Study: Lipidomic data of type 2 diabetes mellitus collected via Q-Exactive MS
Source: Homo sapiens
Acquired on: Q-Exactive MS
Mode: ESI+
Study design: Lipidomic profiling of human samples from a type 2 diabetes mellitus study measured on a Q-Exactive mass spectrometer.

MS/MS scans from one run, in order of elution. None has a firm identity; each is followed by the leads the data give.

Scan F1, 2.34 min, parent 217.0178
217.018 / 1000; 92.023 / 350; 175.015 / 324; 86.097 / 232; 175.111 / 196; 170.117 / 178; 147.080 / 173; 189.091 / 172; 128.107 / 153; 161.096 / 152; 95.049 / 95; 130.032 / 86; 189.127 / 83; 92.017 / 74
Small ions: 95.049 C6H7O+.

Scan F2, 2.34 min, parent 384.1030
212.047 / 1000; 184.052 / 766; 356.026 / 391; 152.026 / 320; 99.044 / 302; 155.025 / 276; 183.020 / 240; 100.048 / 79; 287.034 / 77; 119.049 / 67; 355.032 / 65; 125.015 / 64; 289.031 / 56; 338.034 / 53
[M+H]+ of C18H22ClNO4S; a weak lead is COC(=O)CC1=C(CS)CCN(C(C(=O)OC)c2ccccc2Cl)C1 or something close to it. Class: Carboxylic acids and derivatives. Confidence 0.50.
Candidates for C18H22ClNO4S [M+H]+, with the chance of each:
  0.13 CCOC(=O)CC1=C(S)CCN(C(C(=O)OC)c2ccccc2Cl)C1 (in silico)
  0.04 COC(=O)CC1=C(CS)CCN(C(C(=O)OC)c2ccccc2Cl)C1
  0.83 other
Peak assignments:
  99.044: C5H7O2+
  119.049: C8H7O+
  125.015: C7H6Cl+
  152.026: C8H7ClN+
  155.025: C8H8ClO+
  183.020: C9H8ClO2+
  184.052: C9H11ClNO+
  212.047: C10H11ClNO2+
  289.031: C12H14ClO4S+ loss of C6H9N

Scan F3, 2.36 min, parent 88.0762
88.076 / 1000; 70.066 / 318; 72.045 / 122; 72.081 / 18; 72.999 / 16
Ion C4H10NO+, likely [M+H]+ of C4H9NO; structure open. Confidence 0.83.
Peak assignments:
  70.066: C4H8N+ loss of H2O
  72.045: C3H6NO+ loss of CH4
  88.076: precursor

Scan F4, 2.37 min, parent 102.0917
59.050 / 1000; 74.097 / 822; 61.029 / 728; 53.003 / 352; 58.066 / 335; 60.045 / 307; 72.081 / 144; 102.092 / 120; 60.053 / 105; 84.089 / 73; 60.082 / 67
Tentative composition C5H12NO+. May be an in-source fragment. Confidence 0.90.
Peak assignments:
  58.066: C3H8N+ loss of C2H4O
  59.050: C3H7O+ loss of C2H5N
  60.045: C2H6NO+ loss of C3H6
  60.082: C3H10N+ loss of C2H2O
  72.081: C4H10N+ loss of CH2O
  74.097: C4H12N+ loss of CO
  102.092: precursor

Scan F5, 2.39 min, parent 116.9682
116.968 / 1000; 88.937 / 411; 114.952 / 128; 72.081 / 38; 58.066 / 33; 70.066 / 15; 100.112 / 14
Reads as inorganic or metal-containing ion. Confidence 0.80.

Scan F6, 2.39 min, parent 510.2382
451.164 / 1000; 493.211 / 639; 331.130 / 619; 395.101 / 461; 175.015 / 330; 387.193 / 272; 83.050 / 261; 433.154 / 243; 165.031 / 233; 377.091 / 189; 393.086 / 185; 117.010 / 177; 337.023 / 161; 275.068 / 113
Ion C22H42NO8P2+, likely [M+NH4]+ of C22H38O8P2; structure open. Confidence 0.85.
Peak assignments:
  83.050: C5H7O+
  165.031: C5H10O4P+
  175.015: C6H8O4P+
  433.154: C19H31O7P2+ loss of C3H11NO
  451.164: C19H33O8P2+ loss of C3H9N
  493.211: C22H39O8P2+ loss of NH3

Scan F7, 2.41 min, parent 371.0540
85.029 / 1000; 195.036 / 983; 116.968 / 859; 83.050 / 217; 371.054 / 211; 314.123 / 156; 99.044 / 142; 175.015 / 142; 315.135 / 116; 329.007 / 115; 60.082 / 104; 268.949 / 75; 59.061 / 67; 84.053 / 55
Reads as metal adduct ion. A better scan would help confirm this. Confidence 0.76.

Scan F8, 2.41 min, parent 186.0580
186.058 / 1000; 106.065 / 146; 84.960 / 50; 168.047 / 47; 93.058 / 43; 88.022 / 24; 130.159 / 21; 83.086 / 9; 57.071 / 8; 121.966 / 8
Tentative composition C8H12NO2S+. Confidence 0.62.
Peak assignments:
  57.071: C4H9+
  83.086: C6H11+
  88.022: C3H6NS+ loss of C5H6O2
  93.058: C6H7N+•
  106.065: C7H8N+ loss of CH4O2S
  168.047: C8H10NOS+ loss of H2O
  186.058: precursor

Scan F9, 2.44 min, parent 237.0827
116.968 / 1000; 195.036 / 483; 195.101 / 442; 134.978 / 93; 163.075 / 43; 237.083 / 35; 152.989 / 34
Reads as calcium adduct ion (CaC8H21O3S+). Confidence 0.73.

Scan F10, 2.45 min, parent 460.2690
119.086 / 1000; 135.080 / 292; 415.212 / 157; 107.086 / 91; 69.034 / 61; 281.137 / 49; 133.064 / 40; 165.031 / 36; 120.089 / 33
Ion C26H38NO6+, likely [M+NH4]+ of C26H34O6; structure open. A better scan would help confirm this. Confidence 0.76.
Peak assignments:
  69.034: C4H5O+
  107.086: C8H11+
  119.086: C9H11+
  135.080: C9H11O+
  415.212: C24H31O6+ loss of C2H7N

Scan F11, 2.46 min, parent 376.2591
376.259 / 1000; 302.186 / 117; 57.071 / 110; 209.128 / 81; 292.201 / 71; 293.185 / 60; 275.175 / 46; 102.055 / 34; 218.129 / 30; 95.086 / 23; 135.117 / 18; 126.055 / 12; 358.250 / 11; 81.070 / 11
Likely CC(C)(C)C(=O)Nc1cc(NC(=O)C(C)(C)C)cc(NC(=O)C(C)(C)C)c1 (C21H33N3O3, [M+H]+). Class: Benzene and substituted derivatives. Confidence 0.72.
Candidates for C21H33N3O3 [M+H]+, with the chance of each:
  0.72 CC(C)(C)C(=O)Nc1cc(NC(=O)C(C)(C)C)cc(NC(=O)C(C)(C)C)c1
  0.28 other
Peak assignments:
  57.071: C4H9+
  81.070: C6H9+
  95.086: C7H11+
  102.055: C4H8NO2+
  126.055: C6H8NO2+
  135.117: C10H15+
  209.128: C11H17N2O2+
  218.129: C12H16N3O+
  302.186: C17H24N3O2+ loss of C4H10O
  358.250: C21H32N3O2+ loss of H2O
  376.259: precursor

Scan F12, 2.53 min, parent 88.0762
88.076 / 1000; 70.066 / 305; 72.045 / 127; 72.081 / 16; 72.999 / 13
Ion C4H10NO+, likely [M+H]+ of C4H9NO; structure open. Confidence 0.83.
Peak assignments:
  70.066: C4H8N+ loss of H2O
  72.045: C3H6NO+ loss of CH4
  88.076: precursor

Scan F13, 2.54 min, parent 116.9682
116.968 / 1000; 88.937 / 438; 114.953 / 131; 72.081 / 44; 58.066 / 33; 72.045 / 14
Reads as inorganic or metal-containing ion. Confidence 0.80.

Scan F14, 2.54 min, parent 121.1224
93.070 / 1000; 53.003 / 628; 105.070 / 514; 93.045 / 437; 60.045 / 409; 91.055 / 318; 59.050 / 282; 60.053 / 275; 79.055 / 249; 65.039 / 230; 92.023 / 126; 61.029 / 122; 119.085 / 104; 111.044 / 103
No confident match or formula.

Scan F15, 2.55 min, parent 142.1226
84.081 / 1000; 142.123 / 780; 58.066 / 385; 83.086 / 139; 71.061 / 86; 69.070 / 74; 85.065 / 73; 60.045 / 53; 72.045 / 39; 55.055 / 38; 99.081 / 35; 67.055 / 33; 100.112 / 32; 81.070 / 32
Ion C8H16NO+, likely [M+H]+ of C8H15NO; structure open. Confidence 0.71.
Peak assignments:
  58.066: C3H8N+ loss of C5H8O
  60.045: C2H6NO+ loss of C6H10
  69.070: C5H9+ loss of C3H7NO
  83.086: C6H11+ loss of C2H5NO
  84.081: C5H10N+ loss of C3H6O
  85.065: C5H9O+ loss of C3H7N
  142.123: precursor
